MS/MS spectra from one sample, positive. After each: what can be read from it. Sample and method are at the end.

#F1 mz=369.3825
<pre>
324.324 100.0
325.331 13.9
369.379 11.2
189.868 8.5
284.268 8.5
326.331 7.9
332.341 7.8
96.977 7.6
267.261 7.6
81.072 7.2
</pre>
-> Best ion formula, uncertain: C23H49N2O+. Eluted at 9.0 min.
Fragment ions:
324.324 C21H42NO+ (loss of C2H7N)
369.379 C23H49N2O+ (precursor)
Structure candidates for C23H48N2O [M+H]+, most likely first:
Stearamidopropyl dimethylamine, CCCCCCCCCCCCCCCCCC(=O)NCCCN(C)C, p=0.31
N-[3-(dimethylamino)propyl]-16-methylheptadecanamide, CC(C)CCCCCCCCCCCCCCC(=O)NCCCN(C)C, p=0.08
something else, p=0.61

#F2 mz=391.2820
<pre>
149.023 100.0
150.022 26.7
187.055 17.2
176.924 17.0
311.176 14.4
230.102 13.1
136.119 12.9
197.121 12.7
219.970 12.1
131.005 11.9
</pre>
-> Best ion formula, uncertain: C24H39O4+. Much of the strong signal is not assigned to this ion. Eluted at 3.1 min.

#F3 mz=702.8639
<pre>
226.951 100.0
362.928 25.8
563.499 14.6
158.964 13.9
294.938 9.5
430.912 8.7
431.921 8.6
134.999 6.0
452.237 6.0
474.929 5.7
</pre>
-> Likely salt cluster ion: C10H6O16F6Na9+. A better scan would help confirm this. Eluted at 13.2 min.

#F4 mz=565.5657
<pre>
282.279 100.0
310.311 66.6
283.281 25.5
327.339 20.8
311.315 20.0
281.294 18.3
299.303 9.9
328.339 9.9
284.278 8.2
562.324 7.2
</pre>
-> Best ion formula, uncertain: C36H73N2O2+. Eluted at 10.5 min.
Fragment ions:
281.294 C18H37N2+
282.279 C18H36NO+
299.303 C18H39N2O+
310.311 C20H40NO+
Structure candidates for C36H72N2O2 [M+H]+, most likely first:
N-[2-(hexadecanoylamino)ethyl]octadecanamide, CCCCCCCCCCCCCCCCCC(=O)NCCNC(=O)CCCCCCCCCCCCCCC, p=0.18
N-[4-(hexadecanoylamino)butyl]hexadecanamide, CCCCCCCCCCCCCCCC(=O)NCCCCNC(=O)CCCCCCCCCCCCCCC, p=0.09
something else, p=0.73

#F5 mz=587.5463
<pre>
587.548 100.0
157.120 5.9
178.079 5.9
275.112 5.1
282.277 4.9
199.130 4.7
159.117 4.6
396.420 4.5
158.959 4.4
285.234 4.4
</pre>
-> Best ion formula, uncertain: C36H72N2NaO2+. Another ion of the same compound would help confirm this. Eluted at 10.5 min.

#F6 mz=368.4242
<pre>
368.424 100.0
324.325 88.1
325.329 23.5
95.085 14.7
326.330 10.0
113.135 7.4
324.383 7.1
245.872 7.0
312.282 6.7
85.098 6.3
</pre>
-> Best ion formula, uncertain: C25H54N+. A better scan would help confirm this. Much of the strong signal is not assigned to this ion. Eluted at 9.5 min.

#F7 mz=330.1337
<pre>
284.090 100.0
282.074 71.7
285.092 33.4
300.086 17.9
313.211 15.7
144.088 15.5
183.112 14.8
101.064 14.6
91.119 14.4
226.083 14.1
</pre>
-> Best ion formula, uncertain: C18H20NO5+. Eluted at 5.0 min.
Fragment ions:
282.074 C16H12NO4+ (loss of C2H8O)
284.090 C16H14NO4+ (loss of C2H6O)
300.086 C16H14NO5+ (loss of C2H6)

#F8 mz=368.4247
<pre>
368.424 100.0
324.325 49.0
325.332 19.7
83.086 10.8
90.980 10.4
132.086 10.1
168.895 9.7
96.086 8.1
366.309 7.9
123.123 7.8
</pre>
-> Best ion formula, uncertain: C25H54N+. Eluted at 13.1 min.

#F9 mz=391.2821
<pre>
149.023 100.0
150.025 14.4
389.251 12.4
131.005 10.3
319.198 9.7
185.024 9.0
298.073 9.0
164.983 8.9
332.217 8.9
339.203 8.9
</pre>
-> Best ion formula, uncertain: C24H39O4+. A better scan would help confirm this. Eluted at 4.6 min.
Fragment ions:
149.023 C8H5O3+

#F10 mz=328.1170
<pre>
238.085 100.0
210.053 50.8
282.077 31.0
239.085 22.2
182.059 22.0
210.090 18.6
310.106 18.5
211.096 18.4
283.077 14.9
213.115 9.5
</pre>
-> Ion C18H18NO5+, likely [M+H]+ of C18H17NO5; structure open. Eluted at 3.2 min.
Fragment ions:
182.059 C12H8NO+
210.053 C13H8NO2+
210.090 C14H12NO+
238.085 C15H12NO2+ (loss of C3H6O3)
282.077 C16H12NO4+ (loss of C2H6O)
310.106 C18H16NO4+ (loss of H2O)

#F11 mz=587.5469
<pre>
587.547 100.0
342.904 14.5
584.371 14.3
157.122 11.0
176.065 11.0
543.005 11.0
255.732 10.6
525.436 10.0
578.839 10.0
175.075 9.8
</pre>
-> Best ion formula, uncertain: C36H72N2NaO2+. Another ion of the same compound would help confirm this. Eluted at 10.3 min.

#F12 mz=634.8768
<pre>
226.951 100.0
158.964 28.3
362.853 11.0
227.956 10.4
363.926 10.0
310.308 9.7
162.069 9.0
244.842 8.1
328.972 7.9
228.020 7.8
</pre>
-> Reads as inorganic or metal-containing ion. A better scan would help confirm this. Eluted at 13.2 min.

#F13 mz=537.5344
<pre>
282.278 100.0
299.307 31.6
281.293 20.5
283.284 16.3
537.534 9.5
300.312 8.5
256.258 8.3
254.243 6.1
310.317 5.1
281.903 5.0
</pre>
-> Tentatively N-[2-(hexadecanoylamino)ethyl]hexadecanamide, CCCCCCCCCCCCCCCC(=O)NCCNC(=O)CCCCCCCCCCCCCCC or a related isomer (C34H68N2O2, [M+H]+). Eluted at 10.5 min.
Fragment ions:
281.293 C18H37N2+
282.278 C18H36NO+
299.307 C18H39N2O+
537.534 C34H69N2O2+ (precursor)
Structure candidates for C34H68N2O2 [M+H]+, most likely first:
N-[2-(hexadecanoylamino)ethyl]hexadecanamide, CCCCCCCCCCCCCCCC(=O)NCCNC(=O)CCCCCCCCCCCCCCC, p=0.63
something else, p=0.37

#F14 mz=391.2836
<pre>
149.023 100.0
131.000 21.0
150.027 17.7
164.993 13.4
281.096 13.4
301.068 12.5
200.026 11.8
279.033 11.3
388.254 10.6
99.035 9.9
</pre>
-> Best ion formula, uncertain: C24H39O4+. Eluted at 3.4 min.

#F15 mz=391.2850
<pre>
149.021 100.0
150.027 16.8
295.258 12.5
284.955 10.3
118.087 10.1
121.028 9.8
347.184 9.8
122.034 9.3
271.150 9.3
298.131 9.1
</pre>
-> Ion C24H39O4+, likely [M+H]+ of C24H38O4; structure open. Much of the strong signal is not assigned to this ion. Eluted at 2.1 min.

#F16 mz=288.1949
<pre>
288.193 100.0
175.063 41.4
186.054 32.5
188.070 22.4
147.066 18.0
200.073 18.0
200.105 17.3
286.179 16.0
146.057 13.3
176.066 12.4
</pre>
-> Composition C18H26NO2+; not identified further. Eluted at 9.1 min.

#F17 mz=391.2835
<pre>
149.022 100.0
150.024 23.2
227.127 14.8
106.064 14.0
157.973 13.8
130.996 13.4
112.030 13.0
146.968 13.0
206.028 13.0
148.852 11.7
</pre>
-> Best ion formula, uncertain: C24H39O4+. Much of the strong signal is not assigned to this ion. Eluted at 4.5 min.

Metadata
Organism listed for the study: Homo sapiens
Instrument: maXis
Preparation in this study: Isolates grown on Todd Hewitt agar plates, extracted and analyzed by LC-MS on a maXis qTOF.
Project: CF Strains Todd Hewitt Agar
